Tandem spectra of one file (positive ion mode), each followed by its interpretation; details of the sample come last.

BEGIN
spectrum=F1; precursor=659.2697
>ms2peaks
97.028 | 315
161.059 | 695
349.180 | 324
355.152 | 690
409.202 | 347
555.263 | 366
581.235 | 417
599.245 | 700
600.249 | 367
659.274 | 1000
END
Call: Formula: undetermined. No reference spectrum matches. RT = 262 s

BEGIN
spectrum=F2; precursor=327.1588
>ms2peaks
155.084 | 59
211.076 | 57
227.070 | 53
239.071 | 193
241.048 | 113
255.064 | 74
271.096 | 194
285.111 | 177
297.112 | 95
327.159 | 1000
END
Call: C20H23O4+; most likely C20H22O4 as [M+H]+. No structure assigned. A better scan would help confirm this. RT = 266 s.
Peak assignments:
  m/z 155.084 C12H11+
  m/z 227.070 C14H11O3+
  m/z 241.048 C14H9O4+
  m/z 255.064 C15H11O4+
  m/z 271.096 C16H15O4+
  m/z 285.111 C17H17O4+
  m/z 297.112 C18H17O4+
  m/z 327.159 C20H23O4+ precursor
Possible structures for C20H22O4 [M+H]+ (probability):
  Dentatin, C=CC(C)(C)c1c2c(c(OC)c3ccc(=O)oc13)C=CC(C)(C)O2 0.17
  C=CC(C)(C)c1c(OC)c2c(c3ccc(=O)oc13)OC(C)(C)C=C2 0.08
  something else 0.75

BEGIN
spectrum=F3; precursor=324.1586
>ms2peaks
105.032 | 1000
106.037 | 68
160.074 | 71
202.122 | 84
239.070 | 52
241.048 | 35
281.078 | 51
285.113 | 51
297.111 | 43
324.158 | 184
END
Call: Tentative composition C20H22NO3+. A better scan would help confirm this. RT = 269 s.
Peak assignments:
  m/z 105.032 C7H5O+
  m/z 160.074 C10H10NO+
  m/z 202.122 C13H16NO+
  m/z 239.070 C15H11O3+
  m/z 324.158 C20H22NO3+ precursor

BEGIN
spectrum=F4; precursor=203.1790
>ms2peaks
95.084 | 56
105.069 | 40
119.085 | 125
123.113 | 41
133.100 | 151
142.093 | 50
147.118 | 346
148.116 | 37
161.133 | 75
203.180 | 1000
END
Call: Composition C15H23+; not identified further. A better scan would help confirm this. RT = 270 s

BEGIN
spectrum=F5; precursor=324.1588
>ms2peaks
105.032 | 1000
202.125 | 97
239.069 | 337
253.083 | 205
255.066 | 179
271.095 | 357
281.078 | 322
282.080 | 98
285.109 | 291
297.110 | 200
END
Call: Tentative composition C20H22NO3+. A better scan would help confirm this. Much of the strong signal is not assigned to this ion. RT = 270 s

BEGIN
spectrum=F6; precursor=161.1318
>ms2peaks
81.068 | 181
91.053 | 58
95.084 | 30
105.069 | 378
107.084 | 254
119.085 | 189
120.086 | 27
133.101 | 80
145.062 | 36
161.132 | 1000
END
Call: Composition C12H17+; not identified further. A better scan would help confirm this. RT = 271 s.
Peak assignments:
  m/z 105.069 C8H9+
  m/z 107.084 C8H11+
  m/z 119.085 C9H11+
  m/z 133.101 C10H13+
  m/z 161.132 C12H17+ precursor

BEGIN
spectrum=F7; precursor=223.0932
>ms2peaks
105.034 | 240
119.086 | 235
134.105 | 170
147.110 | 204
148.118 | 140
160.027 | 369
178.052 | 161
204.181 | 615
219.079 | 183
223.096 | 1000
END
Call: Formula: undetermined. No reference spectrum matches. RT = 271 s

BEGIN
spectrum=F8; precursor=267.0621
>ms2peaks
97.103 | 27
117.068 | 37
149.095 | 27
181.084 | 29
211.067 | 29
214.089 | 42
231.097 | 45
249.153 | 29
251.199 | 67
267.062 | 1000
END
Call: Composition C14H12NaO4+; not identified further. This ion alone may not settle the call. RT = 272 s

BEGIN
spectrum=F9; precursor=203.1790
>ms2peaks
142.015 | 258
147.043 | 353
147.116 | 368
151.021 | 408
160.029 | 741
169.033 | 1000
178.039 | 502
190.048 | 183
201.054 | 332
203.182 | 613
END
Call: Losses from the precursor: C4H8 to 147.116. By mass alone: 147.116 C11H15+. Formula: undetermined. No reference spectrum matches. RT = 272 s

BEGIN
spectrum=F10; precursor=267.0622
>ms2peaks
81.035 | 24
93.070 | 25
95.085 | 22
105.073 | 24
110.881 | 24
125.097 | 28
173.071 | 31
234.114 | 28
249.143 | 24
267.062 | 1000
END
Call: Composition C14H12NaO4+; not identified further. This ion alone may not settle the call. RT = 273 s

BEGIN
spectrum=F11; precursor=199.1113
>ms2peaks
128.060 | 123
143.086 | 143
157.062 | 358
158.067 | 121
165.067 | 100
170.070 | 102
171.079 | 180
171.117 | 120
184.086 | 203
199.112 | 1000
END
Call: Composition C14H15O+; not identified further. A better scan would help confirm this. RT = 275 s

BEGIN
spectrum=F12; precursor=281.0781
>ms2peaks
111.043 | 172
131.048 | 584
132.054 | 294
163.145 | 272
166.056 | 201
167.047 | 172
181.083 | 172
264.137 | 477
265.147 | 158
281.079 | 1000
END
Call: Tentative composition C15H14NaO4+. RT = 280 s

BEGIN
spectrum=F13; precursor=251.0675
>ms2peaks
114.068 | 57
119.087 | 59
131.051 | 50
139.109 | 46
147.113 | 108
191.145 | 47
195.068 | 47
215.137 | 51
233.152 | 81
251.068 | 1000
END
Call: Composition C14H12NaO3+; not identified further. This ion alone may not settle the call. RT = 281 s

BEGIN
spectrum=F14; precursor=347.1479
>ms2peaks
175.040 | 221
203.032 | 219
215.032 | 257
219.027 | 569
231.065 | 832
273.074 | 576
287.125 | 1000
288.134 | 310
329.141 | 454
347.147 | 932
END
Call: C19H23O6+; most likely C19H22O6 as [M+H]+. No structure assigned. Class: Coumarins and derivatives. RT = 290 s.
Peak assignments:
  m/z 203.032 C11H7O4+
  m/z 215.032 C12H7O4+
  m/z 219.027 C11H7O5+
  m/z 231.065 C13H11O4+
  m/z 273.074 C15H13O5+
  m/z 288.134 C17H20O4+•
  m/z 347.147 C19H23O6+ precursor

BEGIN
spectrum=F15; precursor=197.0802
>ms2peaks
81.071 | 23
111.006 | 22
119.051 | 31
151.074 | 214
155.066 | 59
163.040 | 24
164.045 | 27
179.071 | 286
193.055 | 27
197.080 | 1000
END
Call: Composition C10H13O4+; not identified further. A better scan would help confirm this. RT = 292 s

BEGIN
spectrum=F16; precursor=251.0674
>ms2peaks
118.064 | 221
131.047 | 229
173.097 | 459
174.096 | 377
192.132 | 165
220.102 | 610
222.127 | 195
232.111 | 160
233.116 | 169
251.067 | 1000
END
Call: Composition C14H12NaO3+; not identified further. This ion alone may not settle the call. Much of the strong signal is not assigned to this ion. RT = 293 s

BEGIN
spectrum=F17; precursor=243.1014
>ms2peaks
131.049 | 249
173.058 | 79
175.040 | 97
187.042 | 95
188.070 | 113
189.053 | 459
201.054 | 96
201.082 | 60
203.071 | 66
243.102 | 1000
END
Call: Composition C15H15O3+; not identified further. A better scan would help confirm this. RT = 294 s.
Peak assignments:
  m/z 131.049 C9H7O+
  m/z 189.053 C11H9O3+
  m/z 201.054 C12H9O3+
  m/z 243.102 C15H15O3+ precursor
Possible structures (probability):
  Auraptenol, C=C(C)C(O)Cc1c(OC)ccc2ccc(=O)oc12 as [M+H-H2O]+ 0.28
  Micromarin F, COc1ccc2ccc(=O)oc2c1CC=C(C)CO as [M+H-H2O]+ 0.06
  Meranzin, COc1ccc2ccc(=O)oc2c1CC(O)C(C)(C)O as [M+H-2H2O]+ 0.06
  something else 0.60

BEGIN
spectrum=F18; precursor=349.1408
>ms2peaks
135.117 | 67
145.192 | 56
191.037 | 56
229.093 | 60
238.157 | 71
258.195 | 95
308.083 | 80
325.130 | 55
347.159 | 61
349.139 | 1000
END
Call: Tentative composition C20H22NaO4+. This ion alone may not settle the call. RT = 294 s

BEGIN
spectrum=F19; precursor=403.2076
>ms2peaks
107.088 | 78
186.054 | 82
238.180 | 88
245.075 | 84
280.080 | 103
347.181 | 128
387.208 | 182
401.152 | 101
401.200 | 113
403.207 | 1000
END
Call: Tentative composition C21H32NaO6+. RT = 296 s

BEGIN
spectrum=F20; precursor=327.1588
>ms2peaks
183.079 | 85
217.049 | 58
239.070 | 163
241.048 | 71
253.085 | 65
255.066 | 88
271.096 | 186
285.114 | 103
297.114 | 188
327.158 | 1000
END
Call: Composition C20H23O4+; not identified further. A better scan would help confirm this. RT = 300 s

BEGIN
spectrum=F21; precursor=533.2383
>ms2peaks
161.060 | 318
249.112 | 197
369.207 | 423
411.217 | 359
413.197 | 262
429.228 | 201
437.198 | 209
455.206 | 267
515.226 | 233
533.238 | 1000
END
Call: Composition C28H37O10+; not identified further. RT = 300 s

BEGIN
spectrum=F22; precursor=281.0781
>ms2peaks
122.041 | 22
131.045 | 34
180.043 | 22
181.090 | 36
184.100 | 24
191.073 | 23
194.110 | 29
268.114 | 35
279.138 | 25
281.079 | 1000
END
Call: Tentative composition C15H14NaO4+. A better scan would help confirm this. RT = 301 s

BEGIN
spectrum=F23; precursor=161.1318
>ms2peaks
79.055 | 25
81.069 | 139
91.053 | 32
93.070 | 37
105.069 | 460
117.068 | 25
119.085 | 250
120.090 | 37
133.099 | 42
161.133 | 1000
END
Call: Composition C12H17+; not identified further. A better scan would help confirm this. RT = 303 s.
Peak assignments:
  m/z 81.069 C6H9+
  m/z 93.070 C7H9+
  m/z 105.069 C8H9+
  m/z 119.085 C9H11+
  m/z 161.133 C12H17+ precursor

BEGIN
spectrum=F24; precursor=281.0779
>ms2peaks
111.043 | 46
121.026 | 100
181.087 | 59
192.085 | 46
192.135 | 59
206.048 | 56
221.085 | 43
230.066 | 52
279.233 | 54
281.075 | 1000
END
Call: Formula: undetermined. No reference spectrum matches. RT = 303 s

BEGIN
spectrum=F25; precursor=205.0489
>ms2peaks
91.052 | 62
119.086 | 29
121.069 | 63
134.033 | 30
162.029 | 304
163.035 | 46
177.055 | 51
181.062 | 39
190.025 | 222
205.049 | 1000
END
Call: Composition C11H9O4+; not identified further. A better scan would help confirm this. RT = 305 s

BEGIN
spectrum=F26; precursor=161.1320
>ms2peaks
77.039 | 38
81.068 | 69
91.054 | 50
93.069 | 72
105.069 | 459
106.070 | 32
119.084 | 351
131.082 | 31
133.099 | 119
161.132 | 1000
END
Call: Composition C12H17+; not identified further. A better scan would help confirm this. RT = 305 s.
Peak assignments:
  m/z 91.054 C7H7+
  m/z 93.069 C7H9+
  m/z 105.069 C8H9+
  m/z 119.084 C9H11+
  m/z 161.132 C12H17+ precursor
Possible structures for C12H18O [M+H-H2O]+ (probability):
  1-ethenyl-2-methyl-5-prop-1-en-2-ylcyclohex-2-en-1-ol, C=CC1(O)CC(C(=C)C)CC=C1C 0.12
  CC1(C)C2CC=C(C3(O)CC3)C1C2 0.06
  3-(6,6-dimethyl-2-bicyclo[3.1.1]hept-2-enyl)prop-2-en-1-ol, CC1(C)C2CC=C(C=CCO)C1C2 0.03
  4,7-dimethyl-2,3,4,4a,5,6-hexahydronaphthalen-2-ol, CC1=CC2=CC(O)CC(C)C2CC1 0.03
  something else 0.76

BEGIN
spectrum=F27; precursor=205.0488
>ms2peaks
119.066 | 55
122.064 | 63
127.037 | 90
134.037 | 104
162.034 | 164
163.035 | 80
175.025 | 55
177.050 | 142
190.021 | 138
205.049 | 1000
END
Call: Tentative composition C11H9O4+. Possibly formed in the source. RT = 306 s

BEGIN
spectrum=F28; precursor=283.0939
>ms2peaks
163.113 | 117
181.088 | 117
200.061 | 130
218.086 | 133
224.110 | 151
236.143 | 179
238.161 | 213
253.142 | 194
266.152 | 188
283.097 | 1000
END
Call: Formula: undetermined. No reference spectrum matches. RT = 307 s

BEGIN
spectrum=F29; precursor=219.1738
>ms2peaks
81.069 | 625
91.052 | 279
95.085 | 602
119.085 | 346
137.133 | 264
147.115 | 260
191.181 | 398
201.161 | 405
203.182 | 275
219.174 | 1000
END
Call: Composition C15H23O+; not identified further. RT = 307 s

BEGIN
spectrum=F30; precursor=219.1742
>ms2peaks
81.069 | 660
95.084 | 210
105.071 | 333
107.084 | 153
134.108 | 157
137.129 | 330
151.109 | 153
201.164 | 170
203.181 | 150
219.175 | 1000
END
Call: Losses from the precursor: H2O to 201.164. By mass alone: 107.084 C8H11+, 81.069 C6H9+. Formula: undetermined. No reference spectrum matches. RT = 308 s

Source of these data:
Organism: Citrus sinensis
Instrument: maXis 4G
Preparation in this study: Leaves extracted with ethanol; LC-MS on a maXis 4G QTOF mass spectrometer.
Extract: ethanol
Method: maXis 4G LC-MS
Material: leaf
Data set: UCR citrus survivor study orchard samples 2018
